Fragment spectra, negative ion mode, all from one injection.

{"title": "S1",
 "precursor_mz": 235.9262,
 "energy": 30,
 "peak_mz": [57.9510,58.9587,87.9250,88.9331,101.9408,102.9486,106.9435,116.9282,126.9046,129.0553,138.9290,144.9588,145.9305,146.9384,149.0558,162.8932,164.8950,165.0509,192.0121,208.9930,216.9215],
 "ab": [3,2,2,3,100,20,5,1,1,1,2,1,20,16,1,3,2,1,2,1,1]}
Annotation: Reads as inorganic or metal-containing ion.

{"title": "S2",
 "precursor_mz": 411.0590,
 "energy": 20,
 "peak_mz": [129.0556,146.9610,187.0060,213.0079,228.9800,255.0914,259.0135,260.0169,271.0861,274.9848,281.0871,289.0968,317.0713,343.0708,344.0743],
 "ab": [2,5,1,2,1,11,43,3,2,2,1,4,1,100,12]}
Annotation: Tentative formulas, best first: C14H19O12S- 0.14.

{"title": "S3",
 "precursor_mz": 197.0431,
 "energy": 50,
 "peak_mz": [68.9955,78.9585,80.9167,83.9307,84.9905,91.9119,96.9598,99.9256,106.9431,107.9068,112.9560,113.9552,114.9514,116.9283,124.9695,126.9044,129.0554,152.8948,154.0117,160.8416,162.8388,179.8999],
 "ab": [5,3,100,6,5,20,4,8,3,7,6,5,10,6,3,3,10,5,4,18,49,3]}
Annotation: Reads as inorganic or metal-containing ion.

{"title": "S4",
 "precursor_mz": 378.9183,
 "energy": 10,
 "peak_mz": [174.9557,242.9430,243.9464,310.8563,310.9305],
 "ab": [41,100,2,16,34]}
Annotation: Reads as inorganic or metal-containing ion.

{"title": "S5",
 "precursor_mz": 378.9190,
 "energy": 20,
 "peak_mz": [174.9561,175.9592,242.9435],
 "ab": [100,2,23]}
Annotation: Reads as inorganic or metal-containing ion.

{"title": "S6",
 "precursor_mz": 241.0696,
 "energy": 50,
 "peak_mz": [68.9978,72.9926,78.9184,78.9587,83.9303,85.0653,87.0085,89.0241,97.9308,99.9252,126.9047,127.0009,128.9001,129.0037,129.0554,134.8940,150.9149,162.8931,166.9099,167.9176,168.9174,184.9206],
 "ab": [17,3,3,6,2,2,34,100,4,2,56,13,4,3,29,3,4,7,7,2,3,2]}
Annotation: Small ions: 129.0554 C6H9O3-, 89.0241 C3H5O3-, 87.0085 C3H3O3-. Possible markers: 89.0241 (lactate).

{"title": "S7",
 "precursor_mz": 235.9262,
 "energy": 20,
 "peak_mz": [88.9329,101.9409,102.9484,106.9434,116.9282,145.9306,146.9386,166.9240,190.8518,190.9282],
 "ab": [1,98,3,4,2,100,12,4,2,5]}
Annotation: Reads as inorganic or metal-containing ion.

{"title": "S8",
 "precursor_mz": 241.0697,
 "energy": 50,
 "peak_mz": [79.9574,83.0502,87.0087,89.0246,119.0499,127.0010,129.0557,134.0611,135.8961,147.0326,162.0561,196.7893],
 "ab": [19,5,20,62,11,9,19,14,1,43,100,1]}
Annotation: Small ions: 129.0557 C6H9O3-, 89.0246 C3H5O3-, 87.0087 C3H3O3-, 83.0502 C5H7O-. Possible markers: 89.0246 (lactate).

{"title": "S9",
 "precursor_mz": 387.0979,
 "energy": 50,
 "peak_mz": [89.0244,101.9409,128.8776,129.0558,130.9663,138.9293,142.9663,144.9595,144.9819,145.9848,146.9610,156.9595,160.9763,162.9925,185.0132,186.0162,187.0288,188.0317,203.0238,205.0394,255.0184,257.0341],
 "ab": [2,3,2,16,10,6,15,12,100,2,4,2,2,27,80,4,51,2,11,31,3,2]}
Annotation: Small ions: 129.0558 C6H9O3-. Tentative formulas, best first: C14H19N4O7S- 0.40.

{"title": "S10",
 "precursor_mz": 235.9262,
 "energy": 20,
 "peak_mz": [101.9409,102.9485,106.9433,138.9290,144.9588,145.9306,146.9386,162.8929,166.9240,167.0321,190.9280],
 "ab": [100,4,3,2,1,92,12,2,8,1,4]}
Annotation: Reads as inorganic or metal-containing ion.

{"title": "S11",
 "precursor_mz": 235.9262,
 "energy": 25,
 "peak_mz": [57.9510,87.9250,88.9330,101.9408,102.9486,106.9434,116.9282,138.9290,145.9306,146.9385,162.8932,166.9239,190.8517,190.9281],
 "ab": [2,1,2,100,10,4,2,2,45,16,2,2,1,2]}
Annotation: Reads as inorganic or metal-containing ion.

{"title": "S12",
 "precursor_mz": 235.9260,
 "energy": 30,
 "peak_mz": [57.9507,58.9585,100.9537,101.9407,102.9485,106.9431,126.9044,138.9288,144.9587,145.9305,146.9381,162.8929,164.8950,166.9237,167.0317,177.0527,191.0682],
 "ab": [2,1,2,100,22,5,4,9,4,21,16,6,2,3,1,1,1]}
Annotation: Reads as inorganic or metal-containing ion.

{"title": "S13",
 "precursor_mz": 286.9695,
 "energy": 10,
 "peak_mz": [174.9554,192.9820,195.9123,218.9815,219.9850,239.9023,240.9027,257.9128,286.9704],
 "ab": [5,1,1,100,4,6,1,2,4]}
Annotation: Reads as inorganic or metal-containing ion.

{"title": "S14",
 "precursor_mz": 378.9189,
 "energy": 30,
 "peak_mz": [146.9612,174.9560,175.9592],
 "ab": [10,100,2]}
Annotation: Reads as inorganic or metal-containing ion.

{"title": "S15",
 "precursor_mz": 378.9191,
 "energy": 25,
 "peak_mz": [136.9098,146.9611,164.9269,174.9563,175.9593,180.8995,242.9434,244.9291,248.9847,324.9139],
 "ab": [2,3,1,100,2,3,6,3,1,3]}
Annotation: Reads as inorganic or metal-containing ion.

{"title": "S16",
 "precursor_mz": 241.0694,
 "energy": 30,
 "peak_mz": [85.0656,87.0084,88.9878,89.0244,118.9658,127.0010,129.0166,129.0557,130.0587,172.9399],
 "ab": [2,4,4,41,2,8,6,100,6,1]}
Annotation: Small ions: 129.0557 C6H9O3-, 89.0244 C3H5O3-. Possible markers: 89.0244 (lactate).

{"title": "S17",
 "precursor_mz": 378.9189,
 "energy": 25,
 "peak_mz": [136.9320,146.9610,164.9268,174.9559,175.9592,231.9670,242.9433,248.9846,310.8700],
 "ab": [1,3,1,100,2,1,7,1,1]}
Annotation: Reads as inorganic or metal-containing ion.

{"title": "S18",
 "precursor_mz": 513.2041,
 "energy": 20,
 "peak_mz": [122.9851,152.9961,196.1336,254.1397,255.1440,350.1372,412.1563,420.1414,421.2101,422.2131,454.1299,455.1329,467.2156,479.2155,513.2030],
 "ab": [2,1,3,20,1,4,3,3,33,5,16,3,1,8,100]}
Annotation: Losses from the precursor: H2S to 479.2155, C3H9N to 454.1299. Tentative formulas, best first: C20H38N2O9PS- 0.65. The first would be C20H39N2O9PS as [M-H]-. Under C20H38N2O9PS-: assigned ions: 479.2155 C20H36N2O9P-, 454.1299 C17H29NO9PS-, 421.2101 C18H34N2O7P-, 420.1414 C17H27NO9P-, 350.1372 C14H25NO7P-, 254.1397 C13H20NO4-.

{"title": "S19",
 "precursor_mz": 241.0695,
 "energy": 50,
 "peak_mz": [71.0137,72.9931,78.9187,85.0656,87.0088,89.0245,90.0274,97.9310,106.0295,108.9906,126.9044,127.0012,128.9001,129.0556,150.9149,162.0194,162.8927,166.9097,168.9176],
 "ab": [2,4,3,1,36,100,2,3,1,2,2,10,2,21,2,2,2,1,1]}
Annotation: Small ions: 129.0556 C6H9O3-, 89.0245 C3H5O3-, 87.0088 C3H3O3-. Possible markers: 89.0245 (lactate).

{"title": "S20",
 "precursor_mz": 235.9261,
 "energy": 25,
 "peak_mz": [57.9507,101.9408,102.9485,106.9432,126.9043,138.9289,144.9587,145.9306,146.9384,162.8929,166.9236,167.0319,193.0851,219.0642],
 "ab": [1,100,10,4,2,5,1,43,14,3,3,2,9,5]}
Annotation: Reads as inorganic or metal-containing ion.

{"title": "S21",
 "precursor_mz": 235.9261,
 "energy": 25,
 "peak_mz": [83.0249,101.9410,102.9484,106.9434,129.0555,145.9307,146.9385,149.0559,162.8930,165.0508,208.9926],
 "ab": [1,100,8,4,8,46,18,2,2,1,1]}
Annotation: Reads as inorganic or metal-containing ion.

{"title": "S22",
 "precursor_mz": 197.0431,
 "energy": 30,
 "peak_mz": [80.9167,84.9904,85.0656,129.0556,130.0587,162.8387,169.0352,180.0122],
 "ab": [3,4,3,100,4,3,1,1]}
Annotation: Reads as inorganic or metal-containing ion. This scan alone may not settle the call.

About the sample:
Species named by the depositors: Homo sapiens
Study: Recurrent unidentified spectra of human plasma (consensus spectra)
